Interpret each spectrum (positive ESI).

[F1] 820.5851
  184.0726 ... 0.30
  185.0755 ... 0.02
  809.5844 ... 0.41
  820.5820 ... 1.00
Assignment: Ion formula probably C47H83NO8P+. Eluted at 399 s.

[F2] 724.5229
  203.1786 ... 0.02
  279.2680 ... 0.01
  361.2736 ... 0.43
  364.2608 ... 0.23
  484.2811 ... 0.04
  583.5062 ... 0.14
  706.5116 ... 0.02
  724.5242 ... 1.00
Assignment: Tentatively the lipid PE O-36:5 (C41H74NO7P, [M+H]+). Eluted at 405 s.
Assigned peaks: 724.5242: C41H75NO7P+ precursor; 706.5116: C41H73NO6P+ (H2O lost); 583.5062: C39H67O3+ (C2H8NO4P lost); 484.2811: C25H43NO6P+; 361.2736: C23H37O3+

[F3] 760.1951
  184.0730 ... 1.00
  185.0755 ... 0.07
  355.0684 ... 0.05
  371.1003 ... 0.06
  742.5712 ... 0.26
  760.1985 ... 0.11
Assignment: Reads as siloxane background ion. A better scan would help confirm this. Eluted at 405 s.

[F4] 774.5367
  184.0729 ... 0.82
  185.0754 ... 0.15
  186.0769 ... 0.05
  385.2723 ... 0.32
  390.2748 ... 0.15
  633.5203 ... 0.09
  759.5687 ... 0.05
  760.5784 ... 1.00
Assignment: Composition C45H77NO7P+; not identified further. Likely class: Glycerophospholipids. Eluted at 405 s.
Assigned peaks: 390.2748: C20H41NO4P+; 184.0729: C5H15NO4P+

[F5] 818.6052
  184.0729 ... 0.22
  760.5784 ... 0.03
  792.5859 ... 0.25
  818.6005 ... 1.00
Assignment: Ion formula probably C48H85NO7P+. Eluted at 406 s.
Assigned peaks: 818.6005: C48H85NO7P+ precursor; 792.5859: C46H83NO7P+ (C2H2 lost); 760.5784: C46H81O6P+•; 184.0729: C5H15NO4P+

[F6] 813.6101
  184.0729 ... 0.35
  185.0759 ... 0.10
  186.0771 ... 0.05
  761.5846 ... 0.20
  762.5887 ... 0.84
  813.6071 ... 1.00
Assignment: Ion formula probably C45H86N2O8P+. Eluted at 408 s.

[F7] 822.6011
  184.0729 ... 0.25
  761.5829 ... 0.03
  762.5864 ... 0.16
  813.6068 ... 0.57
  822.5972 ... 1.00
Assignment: Ion formula probably C47H85NO8P+. A better scan would help confirm this. Eluted at 408 s.

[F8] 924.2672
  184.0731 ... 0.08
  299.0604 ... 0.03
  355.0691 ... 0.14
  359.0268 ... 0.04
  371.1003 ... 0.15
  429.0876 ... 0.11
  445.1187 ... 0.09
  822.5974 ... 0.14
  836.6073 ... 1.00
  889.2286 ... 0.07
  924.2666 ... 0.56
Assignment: Reads as siloxane background ion. A better scan would help confirm this. Eluted at 409 s.

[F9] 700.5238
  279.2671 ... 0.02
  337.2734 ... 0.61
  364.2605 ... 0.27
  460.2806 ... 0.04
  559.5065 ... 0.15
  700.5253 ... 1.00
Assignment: Tentatively the lipid PE O-34:3 (C39H74NO7P, [M+H]+). Eluted at 410 s.
Assigned peaks: 700.5253: C39H75NO7P+ precursor; 559.5065: C37H67O3+ (C2H8NO4P lost); 460.2806: C23H43NO6P+; 364.2605: C18H39NO4P+; 337.2734: C21H37O3+

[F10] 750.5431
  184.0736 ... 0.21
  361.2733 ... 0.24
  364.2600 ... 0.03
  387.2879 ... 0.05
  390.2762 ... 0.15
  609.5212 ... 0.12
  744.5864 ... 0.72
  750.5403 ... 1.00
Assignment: Composition C43H77NO7P+; not identified further. Eluted at 412 s.

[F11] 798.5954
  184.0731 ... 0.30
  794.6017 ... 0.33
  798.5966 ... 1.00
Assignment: Ion formula probably C45H85NO8P+. Eluted at 414 s.

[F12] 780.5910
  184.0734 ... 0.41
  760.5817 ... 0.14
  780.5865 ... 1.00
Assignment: Ion formula probably C45H83NO7P+. A better scan would help confirm this. Eluted at 416 s.
Assigned peaks: 780.5865: C45H83NO7P+ precursor; 184.0734: C5H15NO4P+

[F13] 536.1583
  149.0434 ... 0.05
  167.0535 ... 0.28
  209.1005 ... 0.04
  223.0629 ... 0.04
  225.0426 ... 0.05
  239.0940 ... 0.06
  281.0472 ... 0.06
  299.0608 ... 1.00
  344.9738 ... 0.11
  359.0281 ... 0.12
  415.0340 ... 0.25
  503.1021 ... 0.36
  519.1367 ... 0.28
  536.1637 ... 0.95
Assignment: Reads as siloxane background ion. Eluted at 417 s.

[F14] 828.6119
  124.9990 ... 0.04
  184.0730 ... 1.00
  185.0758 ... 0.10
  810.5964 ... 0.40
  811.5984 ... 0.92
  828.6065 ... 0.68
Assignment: Probably PC 38:3;O, C46H86NO9P, as [M+H]+. Eluted at 419 s.
Assigned peaks: 828.6065: C46H87NO9P+ precursor; 810.5964: C46H85NO8P+ (H2O lost); 184.0730: C5H15NO4P+

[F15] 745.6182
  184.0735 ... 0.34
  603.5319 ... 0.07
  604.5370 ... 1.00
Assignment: Composition C42H86N2O6P+; not identified further. Eluted at 422 s.

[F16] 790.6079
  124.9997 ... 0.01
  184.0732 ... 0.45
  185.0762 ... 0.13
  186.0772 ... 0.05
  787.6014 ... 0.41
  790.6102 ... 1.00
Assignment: Ion formula probably C45H86NNaO6P+. Another ion of the same compound would help confirm this. Eluted at 423 s.

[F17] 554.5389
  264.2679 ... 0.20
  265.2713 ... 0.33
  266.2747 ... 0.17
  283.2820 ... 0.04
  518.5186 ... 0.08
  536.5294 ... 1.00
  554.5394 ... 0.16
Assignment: Ion formula probably C35H70NO3+. What was isolated is the M+2 isotope of that ion. Eluted at 435 s.

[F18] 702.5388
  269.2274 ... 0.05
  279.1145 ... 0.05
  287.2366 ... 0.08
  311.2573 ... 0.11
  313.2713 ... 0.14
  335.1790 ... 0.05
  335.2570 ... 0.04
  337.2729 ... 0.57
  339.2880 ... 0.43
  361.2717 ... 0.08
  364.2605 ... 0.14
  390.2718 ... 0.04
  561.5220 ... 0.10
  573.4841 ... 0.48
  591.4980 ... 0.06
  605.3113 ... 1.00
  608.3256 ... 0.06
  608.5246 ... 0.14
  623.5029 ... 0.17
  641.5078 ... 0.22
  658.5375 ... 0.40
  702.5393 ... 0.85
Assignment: Composition C39H77NO7P+; not identified further. Likely class: Glycerophospholipids. Eluted at 436 s.
Assigned peaks: 702.5393: C39H77NO7P+ precursor; 623.5029: C34H72O7P+ (C5H5N lost); 573.4841: C37H65O4+ (C2H12NO3P lost); 561.5220: C37H69O3+ (C2H8NO4P lost); 364.2605: C18H39NO4P+; 361.2717: C23H37O3+; 339.2880: C21H39O3+; 337.2729: C21H37O3+; 335.2570: C21H35O3+; 313.2713: C19H37O3+; 311.2573: C19H35O3+; 287.2366: C20H31O+; 279.1145: C15H20O3P+; 269.2274: C20H29+

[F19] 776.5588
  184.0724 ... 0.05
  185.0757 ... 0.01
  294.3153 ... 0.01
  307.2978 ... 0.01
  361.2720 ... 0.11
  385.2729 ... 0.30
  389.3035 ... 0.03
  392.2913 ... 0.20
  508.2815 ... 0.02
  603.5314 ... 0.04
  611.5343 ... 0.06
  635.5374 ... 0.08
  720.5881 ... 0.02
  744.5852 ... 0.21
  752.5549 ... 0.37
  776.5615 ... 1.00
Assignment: Composition C45H79NO7P+; not identified further. Eluted at 436 s.
Assigned peaks: 776.5615: C45H79NO7P+ precursor; 603.5314: C39H71O4+ (C6H8NO3P lost); 508.2815: C27H43NO6P+; 392.2913: C20H43NO4P+; 389.3035: C25H41O3+; 361.2720: C23H37O3+; 184.0724: C5H15NO4P+

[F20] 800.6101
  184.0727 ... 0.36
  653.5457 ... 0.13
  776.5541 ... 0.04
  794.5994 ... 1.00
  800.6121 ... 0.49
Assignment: Ion formula probably C45H87NO8P+. A better scan would help confirm this. Some main peaks are unassigned, so the spectrum may be mixed. Eluted at 437 s.

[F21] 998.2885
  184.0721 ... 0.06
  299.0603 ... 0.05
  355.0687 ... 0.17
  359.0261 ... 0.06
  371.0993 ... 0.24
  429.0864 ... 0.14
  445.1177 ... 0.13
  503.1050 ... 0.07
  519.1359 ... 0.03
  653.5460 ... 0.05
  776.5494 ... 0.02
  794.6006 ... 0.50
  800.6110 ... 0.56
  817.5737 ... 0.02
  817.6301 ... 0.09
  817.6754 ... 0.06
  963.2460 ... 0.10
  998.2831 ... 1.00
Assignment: Reads as siloxane background ion. A better scan would help confirm this. Eluted at 437 s.

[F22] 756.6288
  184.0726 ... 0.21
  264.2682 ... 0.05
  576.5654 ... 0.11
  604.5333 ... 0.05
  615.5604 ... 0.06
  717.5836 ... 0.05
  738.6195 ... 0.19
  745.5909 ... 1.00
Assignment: Ion formula probably C44H86NO8+. Some main peaks are unassigned, so the spectrum may be mixed. Eluted at 444 s.

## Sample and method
This injection: run type: pooled QC
Study: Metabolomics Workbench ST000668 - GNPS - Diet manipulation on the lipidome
Keywords: Metabolomics Workbench, ST000668, MS analysis
